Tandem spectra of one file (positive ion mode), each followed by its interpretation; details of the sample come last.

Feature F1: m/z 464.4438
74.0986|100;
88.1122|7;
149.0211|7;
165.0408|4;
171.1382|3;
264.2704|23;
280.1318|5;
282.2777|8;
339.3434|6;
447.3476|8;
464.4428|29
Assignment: The ion is C30H58NO2+. Another ion of the same compound would help confirm this. RT 328 s.

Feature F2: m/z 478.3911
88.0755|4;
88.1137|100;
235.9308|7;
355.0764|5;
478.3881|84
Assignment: The ion is C29H52NO4+. This scan alone may not settle the call. RT 92 s.

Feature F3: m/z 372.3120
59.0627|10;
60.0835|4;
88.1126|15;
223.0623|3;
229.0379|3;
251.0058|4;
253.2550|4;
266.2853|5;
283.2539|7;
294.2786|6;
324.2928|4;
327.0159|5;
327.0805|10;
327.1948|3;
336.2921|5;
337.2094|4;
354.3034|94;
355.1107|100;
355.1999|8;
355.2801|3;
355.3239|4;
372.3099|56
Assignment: Ion formula probably C21H42NO4+. RT 155 s.

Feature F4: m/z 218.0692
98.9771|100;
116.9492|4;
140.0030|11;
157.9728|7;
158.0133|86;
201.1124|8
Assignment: Likely calcium adduct ion: CaC5H17NO4Na+. RT 241 s.

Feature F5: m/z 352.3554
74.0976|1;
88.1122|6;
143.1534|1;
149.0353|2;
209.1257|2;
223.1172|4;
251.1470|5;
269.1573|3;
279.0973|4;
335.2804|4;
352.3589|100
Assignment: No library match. Formula: undetermined. By mass alone: 143.1534 C8H19N2+, 88.1122 C5H14N+, 74.0976 C4H12N+. RT 390 s.

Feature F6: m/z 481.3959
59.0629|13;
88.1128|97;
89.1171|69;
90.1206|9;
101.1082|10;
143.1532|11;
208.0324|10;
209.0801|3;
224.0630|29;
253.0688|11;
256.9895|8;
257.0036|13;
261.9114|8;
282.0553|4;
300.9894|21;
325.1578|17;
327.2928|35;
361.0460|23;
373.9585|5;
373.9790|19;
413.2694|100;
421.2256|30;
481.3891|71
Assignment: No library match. Formula: undetermined. By mass alone: 143.1532 C8H19N2+, 101.1082 C5H13N2+, 88.1128 C5H14N+. RT 397 s.

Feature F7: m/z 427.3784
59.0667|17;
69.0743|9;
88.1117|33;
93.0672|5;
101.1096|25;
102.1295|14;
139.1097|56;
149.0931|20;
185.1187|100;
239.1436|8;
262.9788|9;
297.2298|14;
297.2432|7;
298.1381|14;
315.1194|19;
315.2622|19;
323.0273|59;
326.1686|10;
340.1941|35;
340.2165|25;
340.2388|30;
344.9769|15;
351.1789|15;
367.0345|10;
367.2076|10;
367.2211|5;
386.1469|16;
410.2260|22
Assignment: Ion formula probably C26H51O4+. RT 395 s.

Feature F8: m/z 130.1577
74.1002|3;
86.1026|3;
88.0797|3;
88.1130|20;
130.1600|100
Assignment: Ion formula probably C8H20N+. RT 77 s.
Assigned peaks: m/z 88.1130 C5H14N+ (C3H6 lost); m/z 130.1600 C8H20N+ (precursor)

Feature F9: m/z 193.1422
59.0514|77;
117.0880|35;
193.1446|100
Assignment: The ion is C9H21O4+. This scan alone may not settle the call. RT 26 s.

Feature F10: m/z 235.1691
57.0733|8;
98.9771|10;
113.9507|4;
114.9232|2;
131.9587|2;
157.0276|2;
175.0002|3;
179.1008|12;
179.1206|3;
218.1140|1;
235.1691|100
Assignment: The ion is C15H23O2+. This scan alone may not settle the call. RT 158 s.

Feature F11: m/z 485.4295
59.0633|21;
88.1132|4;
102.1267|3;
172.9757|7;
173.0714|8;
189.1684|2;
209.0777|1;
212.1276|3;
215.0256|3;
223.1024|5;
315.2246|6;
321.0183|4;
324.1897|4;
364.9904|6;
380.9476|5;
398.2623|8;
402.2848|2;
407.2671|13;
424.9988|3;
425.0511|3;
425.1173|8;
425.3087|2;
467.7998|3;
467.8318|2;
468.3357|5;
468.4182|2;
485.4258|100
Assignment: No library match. Formula: undetermined. By mass alone: 102.1267 C6H16N+, 88.1132 C5H14N+. RT 396 s.

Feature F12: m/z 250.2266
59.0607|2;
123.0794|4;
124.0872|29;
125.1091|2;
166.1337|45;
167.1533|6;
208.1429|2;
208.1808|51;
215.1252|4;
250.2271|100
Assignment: Ion C15H28N3+, likely [M+H]+ of C15H27N3; structure open. RT 246 s.
Assigned peaks: m/z 59.0607 C2H7N2+ (C13H21N lost); m/z 124.0872 C6H10N3+ (C9H18 lost); m/z 166.1337 C9H16N3+ (C6H12 lost); m/z 167.1533 C10H19N2+ (C5H9N lost); m/z 208.1808 C12H22N3+ (C3H6 lost); m/z 250.2271 C15H28N3+ (precursor)

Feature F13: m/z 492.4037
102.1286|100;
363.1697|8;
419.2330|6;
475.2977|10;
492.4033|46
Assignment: Ion formula probably C28H55NNaO4+. Another ion of the same compound would help confirm this. RT 231 s.
Assigned peaks: m/z 102.1286 C6H16N+; m/z 492.4033 C28H55NNaO4+ (precursor)

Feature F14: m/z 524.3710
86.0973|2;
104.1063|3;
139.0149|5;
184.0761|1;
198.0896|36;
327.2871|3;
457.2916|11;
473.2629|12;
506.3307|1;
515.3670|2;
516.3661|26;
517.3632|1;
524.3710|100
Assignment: The ion is C26H55NO7P+. This scan alone may not settle the call. RT 116 s.

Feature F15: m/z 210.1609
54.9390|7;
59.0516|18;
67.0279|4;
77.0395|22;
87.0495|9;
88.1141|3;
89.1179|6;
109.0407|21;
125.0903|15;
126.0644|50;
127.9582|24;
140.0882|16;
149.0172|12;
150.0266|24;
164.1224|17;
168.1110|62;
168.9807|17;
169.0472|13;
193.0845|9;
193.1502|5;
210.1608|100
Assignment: Ion formula probably C11H20N3O+. This scan alone may not settle the call. Much of the strong signal is not assigned to this ion. RT 242 s.

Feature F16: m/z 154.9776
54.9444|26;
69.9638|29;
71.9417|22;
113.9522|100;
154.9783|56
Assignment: Reads as inorganic or metal-containing ion. RT 150 s.

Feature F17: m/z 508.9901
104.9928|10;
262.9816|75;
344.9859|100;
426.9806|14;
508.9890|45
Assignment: Reads as inorganic or metal-containing ion. RT 24 s.

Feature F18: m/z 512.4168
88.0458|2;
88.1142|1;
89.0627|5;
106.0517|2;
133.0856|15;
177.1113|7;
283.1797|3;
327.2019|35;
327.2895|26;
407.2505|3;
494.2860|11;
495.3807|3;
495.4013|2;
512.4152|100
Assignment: Tentatively Dodecylheptaglycol, CCCCCCCCCCCCOCCOCCOCCOCCOCCOCCOCCO or a related isomer (C26H54O8, [M+NH4]+). RT 94 s.
Candidates for C26H54O8 [M+NH4]+, with the chance of each: 54% Dodecylheptaglycol, CCCCCCCCCCCCOCCOCCOCCOCCOCCOCCOCCO; 46% not listed
Assigned peaks: m/z 133.0856 C6H13O3+; m/z 177.1113 C8H17O4+; m/z 327.2019 C14H31O8+ (C12H27N lost); m/z 512.4152 C26H58NO8+ (precursor)

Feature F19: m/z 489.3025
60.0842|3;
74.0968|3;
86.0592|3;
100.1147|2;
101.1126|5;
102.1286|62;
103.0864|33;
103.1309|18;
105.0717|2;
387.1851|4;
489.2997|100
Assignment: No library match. Formula: undetermined. By mass alone: 103.0864 C4H11N2O+, 102.1286 C6H16N+, 86.0592 C4H8NO+. RT 31 s.

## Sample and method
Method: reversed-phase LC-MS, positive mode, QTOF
Run type: standard
Material: lipid standards
Project: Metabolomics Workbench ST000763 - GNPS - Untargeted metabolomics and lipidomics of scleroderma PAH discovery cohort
